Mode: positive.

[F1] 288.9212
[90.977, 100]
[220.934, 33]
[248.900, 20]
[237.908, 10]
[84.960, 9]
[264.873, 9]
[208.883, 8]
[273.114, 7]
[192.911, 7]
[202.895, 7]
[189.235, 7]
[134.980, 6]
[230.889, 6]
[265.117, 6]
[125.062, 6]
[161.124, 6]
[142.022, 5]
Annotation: Likely inorganic or metal-containing ion. Elutes at 7 s.

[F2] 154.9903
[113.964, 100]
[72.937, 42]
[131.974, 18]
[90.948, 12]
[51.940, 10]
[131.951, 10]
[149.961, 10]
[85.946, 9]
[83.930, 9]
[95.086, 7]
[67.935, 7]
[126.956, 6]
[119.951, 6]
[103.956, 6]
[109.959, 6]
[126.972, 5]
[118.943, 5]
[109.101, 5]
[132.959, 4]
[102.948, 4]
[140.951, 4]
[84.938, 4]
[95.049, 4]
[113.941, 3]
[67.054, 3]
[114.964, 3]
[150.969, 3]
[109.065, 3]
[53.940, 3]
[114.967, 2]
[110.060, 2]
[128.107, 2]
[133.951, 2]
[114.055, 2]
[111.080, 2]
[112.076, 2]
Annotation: Likely inorganic or metal-containing ion. Elutes at 7 s.

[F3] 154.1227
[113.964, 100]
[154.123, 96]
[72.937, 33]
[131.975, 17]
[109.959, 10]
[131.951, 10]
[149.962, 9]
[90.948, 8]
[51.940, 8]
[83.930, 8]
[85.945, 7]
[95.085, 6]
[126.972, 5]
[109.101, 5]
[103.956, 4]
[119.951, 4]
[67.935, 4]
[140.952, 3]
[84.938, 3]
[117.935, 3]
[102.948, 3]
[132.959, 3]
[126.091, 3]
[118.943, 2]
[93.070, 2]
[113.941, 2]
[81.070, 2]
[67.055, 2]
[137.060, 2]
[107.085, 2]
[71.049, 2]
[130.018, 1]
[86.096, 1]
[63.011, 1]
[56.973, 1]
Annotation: Likely inorganic or metal-containing ion. Elutes at 9 s.

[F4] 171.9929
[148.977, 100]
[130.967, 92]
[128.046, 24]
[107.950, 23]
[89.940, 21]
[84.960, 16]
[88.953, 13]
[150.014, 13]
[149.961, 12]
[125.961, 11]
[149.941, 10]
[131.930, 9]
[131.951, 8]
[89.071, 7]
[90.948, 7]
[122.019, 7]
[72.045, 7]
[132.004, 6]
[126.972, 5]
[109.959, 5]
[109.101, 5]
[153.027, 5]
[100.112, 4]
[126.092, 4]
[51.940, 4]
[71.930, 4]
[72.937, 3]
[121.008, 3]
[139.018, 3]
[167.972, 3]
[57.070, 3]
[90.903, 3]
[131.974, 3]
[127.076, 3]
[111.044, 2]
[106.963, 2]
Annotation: Likely inorganic or metal-containing ion. Elutes at 9 s.

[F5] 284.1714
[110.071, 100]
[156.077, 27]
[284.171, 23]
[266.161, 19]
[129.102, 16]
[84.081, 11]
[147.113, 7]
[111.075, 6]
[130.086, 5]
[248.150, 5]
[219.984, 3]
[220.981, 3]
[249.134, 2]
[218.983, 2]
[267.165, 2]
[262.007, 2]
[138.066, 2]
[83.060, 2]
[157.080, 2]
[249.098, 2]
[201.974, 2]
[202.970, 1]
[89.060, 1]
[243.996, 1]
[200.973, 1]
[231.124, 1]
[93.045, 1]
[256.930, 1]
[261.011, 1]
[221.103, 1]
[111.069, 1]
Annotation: Precursor loses H2O to 266.161. Peaks explained: 156.077 C6H10N3O2+, 110.071 C5H8N3+. [M+H]+ of C12H21N5O3; a weak lead is Histidinyl-Lysine, NCCCCC(NC(=O)C(N)Cc1c[nH]cn1)C(=O)O or something close to it. Elutes at 12 s.
Chance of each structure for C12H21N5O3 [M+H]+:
Histidinyl-Lysine, NCCCCC(NC(=O)C(N)Cc1c[nH]cn1)C(=O)O (53%)
not listed (47%)

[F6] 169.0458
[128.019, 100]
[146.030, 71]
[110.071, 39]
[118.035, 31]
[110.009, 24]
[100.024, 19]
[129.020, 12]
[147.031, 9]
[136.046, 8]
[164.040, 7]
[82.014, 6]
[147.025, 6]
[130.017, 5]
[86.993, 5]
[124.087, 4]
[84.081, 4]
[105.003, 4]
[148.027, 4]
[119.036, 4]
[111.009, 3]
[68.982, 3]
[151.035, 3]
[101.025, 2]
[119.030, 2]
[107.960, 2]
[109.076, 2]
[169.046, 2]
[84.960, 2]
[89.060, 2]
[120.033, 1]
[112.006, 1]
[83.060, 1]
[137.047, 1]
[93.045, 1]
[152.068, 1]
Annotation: Reads as magnesium adduct ion (MgC5H9N2O3+). A better scan would help confirm this. Elutes at 12 s.

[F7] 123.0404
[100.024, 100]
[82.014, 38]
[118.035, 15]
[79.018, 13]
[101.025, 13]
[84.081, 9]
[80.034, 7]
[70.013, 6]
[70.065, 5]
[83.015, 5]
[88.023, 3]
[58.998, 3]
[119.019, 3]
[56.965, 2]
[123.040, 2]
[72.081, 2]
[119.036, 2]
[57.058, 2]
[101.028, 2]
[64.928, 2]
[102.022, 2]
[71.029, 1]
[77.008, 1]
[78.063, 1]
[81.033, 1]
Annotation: Reads as magnesium adduct ion (MgC4H7N2O+). Elutes at 13 s.

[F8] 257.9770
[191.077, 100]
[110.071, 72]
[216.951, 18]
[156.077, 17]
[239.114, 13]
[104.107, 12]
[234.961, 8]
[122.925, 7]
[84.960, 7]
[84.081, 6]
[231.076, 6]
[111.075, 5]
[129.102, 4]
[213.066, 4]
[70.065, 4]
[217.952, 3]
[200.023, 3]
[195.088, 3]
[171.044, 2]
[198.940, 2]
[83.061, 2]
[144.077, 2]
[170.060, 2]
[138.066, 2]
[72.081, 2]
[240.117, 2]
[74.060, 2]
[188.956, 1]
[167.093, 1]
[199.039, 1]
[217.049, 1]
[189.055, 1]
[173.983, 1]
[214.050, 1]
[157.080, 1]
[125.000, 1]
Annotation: Likely inorganic or metal-containing ion. A better scan would help confirm this. Elutes at 13 s.

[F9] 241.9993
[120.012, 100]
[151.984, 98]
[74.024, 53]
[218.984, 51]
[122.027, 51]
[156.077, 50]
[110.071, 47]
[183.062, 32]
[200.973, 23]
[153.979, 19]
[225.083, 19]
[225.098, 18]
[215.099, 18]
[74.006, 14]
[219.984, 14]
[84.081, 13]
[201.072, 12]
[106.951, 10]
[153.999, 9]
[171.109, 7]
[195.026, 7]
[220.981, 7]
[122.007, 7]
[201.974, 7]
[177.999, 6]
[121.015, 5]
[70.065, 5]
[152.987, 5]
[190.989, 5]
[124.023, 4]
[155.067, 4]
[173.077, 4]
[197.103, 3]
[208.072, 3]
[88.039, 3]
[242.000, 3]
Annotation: Likely inorganic or metal-containing ion. A better scan would help confirm this. Elutes at 13 s.

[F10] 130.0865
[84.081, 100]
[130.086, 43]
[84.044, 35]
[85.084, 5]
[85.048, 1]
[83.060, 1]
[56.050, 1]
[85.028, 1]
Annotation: Precursor loses CH2O2 to 84.081, C2H6O to 84.044. Fragments: 84.081 C5H10N+, 84.044 C4H6NO+. Tentatively Pipecolic acid, O=C(O)C1CCCCN1 (C6H11NO2, [M+H]+). Likely class: Carboxylic acids and derivatives. Elutes at 13 s.
Chance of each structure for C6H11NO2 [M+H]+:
Pipecolic acid, O=C(O)C1CCCCN1 (70%)
not listed (30%)

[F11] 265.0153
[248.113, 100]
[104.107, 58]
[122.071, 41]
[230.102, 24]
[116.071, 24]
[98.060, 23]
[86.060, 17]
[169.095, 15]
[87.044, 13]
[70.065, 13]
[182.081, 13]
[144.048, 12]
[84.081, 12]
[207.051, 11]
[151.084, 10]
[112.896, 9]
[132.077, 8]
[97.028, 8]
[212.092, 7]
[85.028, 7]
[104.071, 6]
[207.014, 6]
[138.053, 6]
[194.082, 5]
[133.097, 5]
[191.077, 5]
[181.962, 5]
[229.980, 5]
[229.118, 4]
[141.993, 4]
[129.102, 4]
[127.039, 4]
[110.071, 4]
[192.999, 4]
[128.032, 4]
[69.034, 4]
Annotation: Likely inorganic or metal-containing ion. A better scan would help confirm this. Elutes at 14 s.

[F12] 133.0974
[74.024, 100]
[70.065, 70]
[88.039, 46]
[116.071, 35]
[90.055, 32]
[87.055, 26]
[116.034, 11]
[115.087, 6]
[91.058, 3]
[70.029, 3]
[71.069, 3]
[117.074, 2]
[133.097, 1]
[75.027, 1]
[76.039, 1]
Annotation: Precursor loses NH3 to 116.071, C2H7N to 88.039, C2H6O to 87.055, C3H9N to 74.024. Ion formula C5H13N2O2+; adduct and structure open. A better scan would help confirm this. Elutes at 14 s.

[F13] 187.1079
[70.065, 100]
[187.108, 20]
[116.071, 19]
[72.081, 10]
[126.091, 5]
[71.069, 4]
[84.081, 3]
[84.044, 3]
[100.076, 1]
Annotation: Assigned ions: 116.071 C5H10NO2+, 70.065 C4H8N+. [M+H]+ of C8H14N2O3; a weak lead is Alanyl-proline, CC(N)C(=O)N1CCCC1C(=O)O or something close to it. Likely class: Carboxylic acids and derivatives. Elutes at 15 s.
Chance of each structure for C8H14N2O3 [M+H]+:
Alanyl-proline, CC(N)C(=O)N1CCCC1C(=O)O (61%)
not listed (39%)

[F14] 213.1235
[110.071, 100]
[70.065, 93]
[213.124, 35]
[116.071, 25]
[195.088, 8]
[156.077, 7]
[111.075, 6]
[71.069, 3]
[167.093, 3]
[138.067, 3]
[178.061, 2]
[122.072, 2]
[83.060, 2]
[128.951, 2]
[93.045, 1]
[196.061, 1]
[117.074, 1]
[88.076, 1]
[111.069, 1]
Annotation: Ion C10H17N2O3+, likely [M+H]+ of C10H16N2O3; structure open. Likely class: Carboxylic acids and derivatives. A better scan would help confirm this. Elutes at 17 s.
Chance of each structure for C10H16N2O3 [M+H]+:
Pro-Pro, O=C(O)C1CCCN1C(=O)C1CCCN1 (40%)
not listed (60%)

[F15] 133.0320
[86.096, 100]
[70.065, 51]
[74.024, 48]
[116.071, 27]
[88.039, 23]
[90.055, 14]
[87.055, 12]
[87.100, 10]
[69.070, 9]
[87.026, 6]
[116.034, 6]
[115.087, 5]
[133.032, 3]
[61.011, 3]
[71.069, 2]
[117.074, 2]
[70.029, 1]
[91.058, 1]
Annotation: Low-mass fragments fit 87.055 C3H7N2O+, 69.070 C5H9+. No confident formula. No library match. Elutes at 17 s.

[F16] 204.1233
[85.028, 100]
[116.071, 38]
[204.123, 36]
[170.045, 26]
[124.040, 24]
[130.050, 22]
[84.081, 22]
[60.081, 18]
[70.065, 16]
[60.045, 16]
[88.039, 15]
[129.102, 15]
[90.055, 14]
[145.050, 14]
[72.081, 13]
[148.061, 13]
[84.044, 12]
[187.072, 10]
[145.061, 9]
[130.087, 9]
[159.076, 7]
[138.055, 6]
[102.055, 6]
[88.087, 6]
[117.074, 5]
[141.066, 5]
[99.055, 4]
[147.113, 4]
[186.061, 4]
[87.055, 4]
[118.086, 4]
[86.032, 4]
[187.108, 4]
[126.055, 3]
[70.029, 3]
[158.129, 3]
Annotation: Precursor loses C4H8 to 148.061, C3H9N to 145.050, C5H8O4 to 72.081. Peaks explained: 116.071 C5H10NO2+, 85.028 C4H5O2+. Tentative composition C9H18NO4+. Elutes at 18 s.

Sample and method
Sample origin: Homo sapiens
Mass spectrometer: Q Exactive
Study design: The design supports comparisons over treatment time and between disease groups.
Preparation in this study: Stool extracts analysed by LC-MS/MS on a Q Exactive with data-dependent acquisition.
Clinical group: ulcerative colitis
Time: week 3
Material: feces
Project: Untargeted Metabolomics Samples UCSD
Tags: untargeted metabolomics, LCMS
